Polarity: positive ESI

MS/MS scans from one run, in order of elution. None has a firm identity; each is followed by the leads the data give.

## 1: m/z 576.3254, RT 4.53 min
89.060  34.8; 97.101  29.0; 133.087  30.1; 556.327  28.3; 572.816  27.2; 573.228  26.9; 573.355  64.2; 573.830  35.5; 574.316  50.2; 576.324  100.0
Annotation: Small ions: 97.101 C7H13+, 89.060 C4H9O2+.

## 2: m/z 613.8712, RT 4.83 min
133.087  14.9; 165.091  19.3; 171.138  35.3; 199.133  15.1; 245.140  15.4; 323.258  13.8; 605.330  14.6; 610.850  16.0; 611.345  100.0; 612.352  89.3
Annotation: Small ions: 171.138 C10H19O2+.

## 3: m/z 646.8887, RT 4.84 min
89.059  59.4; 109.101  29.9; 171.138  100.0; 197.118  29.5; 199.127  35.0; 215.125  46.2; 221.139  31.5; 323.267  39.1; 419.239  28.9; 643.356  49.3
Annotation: Small ions: 171.138 C10H19O2+, 109.101 C8H13+, 89.059 C4H9O2+.

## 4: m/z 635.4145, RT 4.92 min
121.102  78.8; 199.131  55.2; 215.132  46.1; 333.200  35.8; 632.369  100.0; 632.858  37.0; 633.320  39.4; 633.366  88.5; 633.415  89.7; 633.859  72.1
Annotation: Tentative composition C36H59O9+.

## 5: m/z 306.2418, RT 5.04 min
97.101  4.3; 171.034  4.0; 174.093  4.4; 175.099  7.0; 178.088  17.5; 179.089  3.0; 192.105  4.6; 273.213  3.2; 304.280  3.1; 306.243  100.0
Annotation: Tentative composition C19H32NO2+. This scan alone may not settle the call.

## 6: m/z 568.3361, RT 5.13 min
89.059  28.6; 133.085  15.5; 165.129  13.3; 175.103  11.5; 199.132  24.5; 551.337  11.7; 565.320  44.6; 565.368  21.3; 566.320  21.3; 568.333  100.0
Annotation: Small ions: 89.059 C4H9O2+.

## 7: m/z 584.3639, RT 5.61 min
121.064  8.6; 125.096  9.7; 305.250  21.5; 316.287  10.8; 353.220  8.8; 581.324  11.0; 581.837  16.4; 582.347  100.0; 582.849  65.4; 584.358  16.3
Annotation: No confident match or formula.

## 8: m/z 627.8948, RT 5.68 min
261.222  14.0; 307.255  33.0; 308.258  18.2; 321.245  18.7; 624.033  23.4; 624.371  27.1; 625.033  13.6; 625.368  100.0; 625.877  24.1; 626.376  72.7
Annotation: No annotation.

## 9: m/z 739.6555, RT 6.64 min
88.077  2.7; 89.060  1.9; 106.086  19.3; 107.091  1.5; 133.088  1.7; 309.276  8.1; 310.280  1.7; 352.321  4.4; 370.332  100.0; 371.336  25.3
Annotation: Tentatively the lipid FA 18:1 amide of diethanolamine (C22H43NO3, [2M+H]+). This ion alone may not settle the call.
Peak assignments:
370.332 = C22H44NO3+
352.321 = C22H42NO2+
106.086 = C4H12NO2+

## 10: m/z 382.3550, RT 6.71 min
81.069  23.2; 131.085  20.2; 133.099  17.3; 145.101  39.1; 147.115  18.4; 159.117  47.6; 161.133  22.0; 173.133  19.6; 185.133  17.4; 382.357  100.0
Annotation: Small ions: 173.133 C13H17+, 159.117 C12H15+, 145.101 C11H13+, 131.085 C10H11+, 81.069 C6H9+.

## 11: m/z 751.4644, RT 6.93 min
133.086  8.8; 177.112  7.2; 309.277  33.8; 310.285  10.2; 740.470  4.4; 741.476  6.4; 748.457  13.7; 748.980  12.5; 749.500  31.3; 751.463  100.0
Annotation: Small ions: 133.086 C6H13O3+.

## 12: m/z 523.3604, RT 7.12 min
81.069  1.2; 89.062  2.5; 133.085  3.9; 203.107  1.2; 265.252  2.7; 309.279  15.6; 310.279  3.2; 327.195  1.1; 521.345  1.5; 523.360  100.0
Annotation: Small ions: 81.069 C6H9+. Formula candidates: C28H52NaO7+ 0.10.

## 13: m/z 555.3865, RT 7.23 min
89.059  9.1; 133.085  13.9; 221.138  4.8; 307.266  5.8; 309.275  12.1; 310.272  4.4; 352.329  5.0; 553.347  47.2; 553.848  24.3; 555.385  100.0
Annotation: Small ions: 89.059 C4H9O2+.

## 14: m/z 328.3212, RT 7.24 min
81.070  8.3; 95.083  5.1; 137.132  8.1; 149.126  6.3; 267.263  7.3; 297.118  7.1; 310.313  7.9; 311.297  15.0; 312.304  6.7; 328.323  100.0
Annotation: Small ions: 81.070 C6H9+.

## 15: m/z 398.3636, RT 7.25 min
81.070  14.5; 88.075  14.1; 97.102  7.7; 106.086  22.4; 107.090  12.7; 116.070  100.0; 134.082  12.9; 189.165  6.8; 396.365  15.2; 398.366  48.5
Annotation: Tentative composition C24H48NO3+.
Peak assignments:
398.366 = C24H48NO3+ precursor
116.070 = C5H10NO2+
106.086 = C4H12NO2+
88.075 = C4H10NO+
81.070 = C6H9+

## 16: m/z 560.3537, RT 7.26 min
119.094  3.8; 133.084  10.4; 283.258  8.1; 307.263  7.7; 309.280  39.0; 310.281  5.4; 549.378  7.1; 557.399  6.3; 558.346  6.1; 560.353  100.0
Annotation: No annotation.

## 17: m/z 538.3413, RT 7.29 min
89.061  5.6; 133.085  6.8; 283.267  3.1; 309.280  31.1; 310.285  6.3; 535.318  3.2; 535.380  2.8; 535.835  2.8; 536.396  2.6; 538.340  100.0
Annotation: No annotation.

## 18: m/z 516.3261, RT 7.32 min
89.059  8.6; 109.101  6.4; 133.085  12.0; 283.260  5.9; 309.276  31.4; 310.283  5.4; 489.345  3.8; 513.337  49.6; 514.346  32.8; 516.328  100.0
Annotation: Small ions: 109.101 C8H13+, 89.059 C4H9O2+.

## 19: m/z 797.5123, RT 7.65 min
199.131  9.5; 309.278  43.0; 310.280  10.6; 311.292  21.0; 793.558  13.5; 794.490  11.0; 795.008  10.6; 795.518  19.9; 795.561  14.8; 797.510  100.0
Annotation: No confident match or formula.

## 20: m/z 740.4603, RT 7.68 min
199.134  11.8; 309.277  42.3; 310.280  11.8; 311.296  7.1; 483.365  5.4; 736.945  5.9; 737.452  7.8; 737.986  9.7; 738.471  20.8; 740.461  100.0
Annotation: No confident match or formula.

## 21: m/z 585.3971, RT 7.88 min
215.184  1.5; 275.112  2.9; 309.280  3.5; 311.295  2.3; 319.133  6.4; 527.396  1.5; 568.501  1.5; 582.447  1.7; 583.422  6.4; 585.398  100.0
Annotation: No annotation.

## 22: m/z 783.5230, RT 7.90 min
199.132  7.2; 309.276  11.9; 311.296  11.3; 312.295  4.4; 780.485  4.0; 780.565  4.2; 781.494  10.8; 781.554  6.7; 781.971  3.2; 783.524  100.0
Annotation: No annotation.

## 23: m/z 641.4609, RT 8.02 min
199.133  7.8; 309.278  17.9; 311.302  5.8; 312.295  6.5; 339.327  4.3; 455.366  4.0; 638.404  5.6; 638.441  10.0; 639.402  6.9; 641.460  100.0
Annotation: Unknown.

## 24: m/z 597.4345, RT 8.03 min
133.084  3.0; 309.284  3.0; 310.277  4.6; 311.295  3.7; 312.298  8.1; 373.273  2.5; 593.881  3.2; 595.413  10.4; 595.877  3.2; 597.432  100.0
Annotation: Not annotated.

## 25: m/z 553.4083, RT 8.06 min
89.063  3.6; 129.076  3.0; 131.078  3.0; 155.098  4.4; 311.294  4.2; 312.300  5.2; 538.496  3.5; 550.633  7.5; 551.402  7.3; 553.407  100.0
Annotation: Unknown.

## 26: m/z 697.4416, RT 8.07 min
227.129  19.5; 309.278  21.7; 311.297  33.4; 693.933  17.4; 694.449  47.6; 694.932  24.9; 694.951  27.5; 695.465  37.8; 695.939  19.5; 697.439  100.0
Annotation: Unknown.

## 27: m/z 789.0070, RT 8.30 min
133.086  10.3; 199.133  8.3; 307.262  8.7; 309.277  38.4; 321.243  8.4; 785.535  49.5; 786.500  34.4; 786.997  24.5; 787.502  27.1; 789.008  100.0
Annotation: Small ions: 133.086 C6H13O3+.

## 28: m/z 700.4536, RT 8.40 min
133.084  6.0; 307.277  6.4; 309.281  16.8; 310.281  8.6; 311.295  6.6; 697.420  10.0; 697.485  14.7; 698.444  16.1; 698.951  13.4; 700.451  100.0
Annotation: No annotation.

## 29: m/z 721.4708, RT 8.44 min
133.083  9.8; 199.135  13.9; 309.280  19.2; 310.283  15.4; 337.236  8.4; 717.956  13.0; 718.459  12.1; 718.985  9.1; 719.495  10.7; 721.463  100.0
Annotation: No confident match or formula.

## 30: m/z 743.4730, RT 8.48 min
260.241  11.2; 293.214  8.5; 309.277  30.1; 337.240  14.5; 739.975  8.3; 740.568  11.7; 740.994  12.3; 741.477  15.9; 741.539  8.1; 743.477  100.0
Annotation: No annotation.
